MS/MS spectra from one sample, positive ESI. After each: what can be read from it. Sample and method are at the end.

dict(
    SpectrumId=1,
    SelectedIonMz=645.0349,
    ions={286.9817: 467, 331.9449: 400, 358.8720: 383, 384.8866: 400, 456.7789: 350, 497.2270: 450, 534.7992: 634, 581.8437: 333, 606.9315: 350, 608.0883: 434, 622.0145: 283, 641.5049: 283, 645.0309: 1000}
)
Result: Likely inorganic or metal-containing ion. RT 36 s.

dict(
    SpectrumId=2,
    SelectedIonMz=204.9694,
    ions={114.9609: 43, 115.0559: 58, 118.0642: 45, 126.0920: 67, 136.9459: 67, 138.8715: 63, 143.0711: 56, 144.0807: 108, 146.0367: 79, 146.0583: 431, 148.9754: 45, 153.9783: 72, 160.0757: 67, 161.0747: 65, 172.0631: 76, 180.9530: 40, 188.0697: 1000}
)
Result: No annotation. RT 107 s.

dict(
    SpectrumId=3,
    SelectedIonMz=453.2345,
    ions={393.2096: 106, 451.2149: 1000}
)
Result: Ion formula probably C19H34N4NaO7+. Another ion of the same compound would help confirm this. RT 161 s.

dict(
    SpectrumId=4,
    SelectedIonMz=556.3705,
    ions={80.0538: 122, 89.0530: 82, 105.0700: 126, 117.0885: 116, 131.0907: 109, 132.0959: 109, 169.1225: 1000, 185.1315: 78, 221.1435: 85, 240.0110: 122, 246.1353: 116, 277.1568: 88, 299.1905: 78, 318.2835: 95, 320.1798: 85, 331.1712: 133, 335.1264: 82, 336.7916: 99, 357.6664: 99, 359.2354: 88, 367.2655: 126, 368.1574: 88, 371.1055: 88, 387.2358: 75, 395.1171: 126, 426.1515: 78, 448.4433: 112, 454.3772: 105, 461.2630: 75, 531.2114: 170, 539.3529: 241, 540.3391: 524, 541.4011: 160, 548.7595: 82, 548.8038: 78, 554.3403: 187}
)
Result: Low-mass fragments fit 169.1225 C10H17O2+, 105.0700 C8H9+. RT 281 s.

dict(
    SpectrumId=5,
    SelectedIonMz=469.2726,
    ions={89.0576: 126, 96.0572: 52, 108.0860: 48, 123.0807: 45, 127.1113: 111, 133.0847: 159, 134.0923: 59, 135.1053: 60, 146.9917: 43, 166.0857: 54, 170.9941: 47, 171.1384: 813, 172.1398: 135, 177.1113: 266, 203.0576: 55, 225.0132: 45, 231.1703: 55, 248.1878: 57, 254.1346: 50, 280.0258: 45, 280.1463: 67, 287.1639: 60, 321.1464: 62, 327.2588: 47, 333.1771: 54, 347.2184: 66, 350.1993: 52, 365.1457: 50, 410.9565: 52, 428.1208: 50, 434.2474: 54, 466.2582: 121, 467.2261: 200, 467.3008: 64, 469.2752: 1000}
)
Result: Low-mass fragments fit 171.1384 C10H19O2+, 123.0807 C8H11O+. RT 307 s.

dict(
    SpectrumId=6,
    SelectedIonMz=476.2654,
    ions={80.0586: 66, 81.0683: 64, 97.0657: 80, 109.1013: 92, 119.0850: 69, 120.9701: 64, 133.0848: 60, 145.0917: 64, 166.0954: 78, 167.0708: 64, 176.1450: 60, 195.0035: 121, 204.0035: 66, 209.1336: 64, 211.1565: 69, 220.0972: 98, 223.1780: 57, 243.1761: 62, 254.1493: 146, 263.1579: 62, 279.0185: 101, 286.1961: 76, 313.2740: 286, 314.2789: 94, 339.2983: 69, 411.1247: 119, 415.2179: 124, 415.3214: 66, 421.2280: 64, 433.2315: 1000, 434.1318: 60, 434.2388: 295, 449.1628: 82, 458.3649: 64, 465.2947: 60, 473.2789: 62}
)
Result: Low-mass fragments fit 167.0708 C9H11O3+, 119.0850 C9H11+, 109.1013 C8H13+. RT 350 s.

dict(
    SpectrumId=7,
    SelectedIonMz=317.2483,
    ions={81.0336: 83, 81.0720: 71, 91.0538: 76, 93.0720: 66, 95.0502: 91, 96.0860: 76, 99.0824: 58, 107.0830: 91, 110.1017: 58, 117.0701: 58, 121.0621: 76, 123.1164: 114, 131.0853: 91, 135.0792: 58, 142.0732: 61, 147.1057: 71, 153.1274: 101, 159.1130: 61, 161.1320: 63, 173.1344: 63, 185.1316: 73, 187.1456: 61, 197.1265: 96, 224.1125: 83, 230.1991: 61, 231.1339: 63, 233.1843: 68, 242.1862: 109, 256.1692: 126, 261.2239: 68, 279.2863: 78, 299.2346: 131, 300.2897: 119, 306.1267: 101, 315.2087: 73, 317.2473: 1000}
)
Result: Ion formula probably C21H33O2+. RT 368 s.

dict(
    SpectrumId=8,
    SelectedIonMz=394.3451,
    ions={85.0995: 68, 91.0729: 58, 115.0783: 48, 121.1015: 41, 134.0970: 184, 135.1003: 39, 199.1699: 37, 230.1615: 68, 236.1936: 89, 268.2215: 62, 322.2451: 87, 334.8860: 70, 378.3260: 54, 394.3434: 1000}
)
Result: Ion formula probably C28H44N+. This scan alone may not settle the call. RT 543 s.

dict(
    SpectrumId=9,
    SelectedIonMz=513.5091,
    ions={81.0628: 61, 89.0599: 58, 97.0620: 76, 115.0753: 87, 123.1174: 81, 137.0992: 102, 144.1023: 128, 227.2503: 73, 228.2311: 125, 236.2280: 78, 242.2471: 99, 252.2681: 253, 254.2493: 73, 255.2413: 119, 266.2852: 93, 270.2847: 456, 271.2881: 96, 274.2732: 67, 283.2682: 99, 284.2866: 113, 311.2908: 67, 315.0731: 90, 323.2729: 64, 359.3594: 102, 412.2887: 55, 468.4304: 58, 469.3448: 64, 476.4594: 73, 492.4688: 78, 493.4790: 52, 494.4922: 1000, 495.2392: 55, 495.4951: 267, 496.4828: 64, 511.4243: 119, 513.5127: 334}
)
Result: Ion formula probably C32H66NO3+. The selected precursor is its M+1 isotope peak. RT 564 s.

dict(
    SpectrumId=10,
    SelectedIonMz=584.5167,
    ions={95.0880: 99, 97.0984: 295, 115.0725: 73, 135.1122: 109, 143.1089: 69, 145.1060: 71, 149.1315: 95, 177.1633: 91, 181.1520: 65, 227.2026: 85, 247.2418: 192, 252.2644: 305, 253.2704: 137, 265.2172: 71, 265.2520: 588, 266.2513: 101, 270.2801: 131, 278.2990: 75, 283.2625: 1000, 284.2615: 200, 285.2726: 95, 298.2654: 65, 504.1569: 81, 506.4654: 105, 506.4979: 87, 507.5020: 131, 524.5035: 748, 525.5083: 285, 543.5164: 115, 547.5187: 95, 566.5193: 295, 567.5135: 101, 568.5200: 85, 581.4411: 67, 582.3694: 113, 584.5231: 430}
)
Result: Low-mass fragments fit 149.1315 C11H17+, 135.1122 C5H15N2O2+. RT 576 s.

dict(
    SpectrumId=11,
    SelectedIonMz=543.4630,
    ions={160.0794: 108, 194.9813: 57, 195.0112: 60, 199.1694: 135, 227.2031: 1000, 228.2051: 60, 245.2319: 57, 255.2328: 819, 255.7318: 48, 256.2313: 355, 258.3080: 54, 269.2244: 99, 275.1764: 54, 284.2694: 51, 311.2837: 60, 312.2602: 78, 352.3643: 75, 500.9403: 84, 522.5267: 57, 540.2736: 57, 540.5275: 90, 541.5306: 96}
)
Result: Ion formula probably C32H63O6+. This scan alone may not settle the call. Some main peaks are unassigned, so the spectrum may be mixed. RT 585 s.

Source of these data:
Sample origin: Homo sapiens
Mass spectrometer: maXis impact HD
Study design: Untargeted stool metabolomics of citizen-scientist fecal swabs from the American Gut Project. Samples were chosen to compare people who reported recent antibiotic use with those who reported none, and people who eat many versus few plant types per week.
Material: stool (fecal swab)
Extract: 90% ethanol-water
Method: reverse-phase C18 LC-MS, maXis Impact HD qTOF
Project: American Gut Phase 1 - Metabolomics
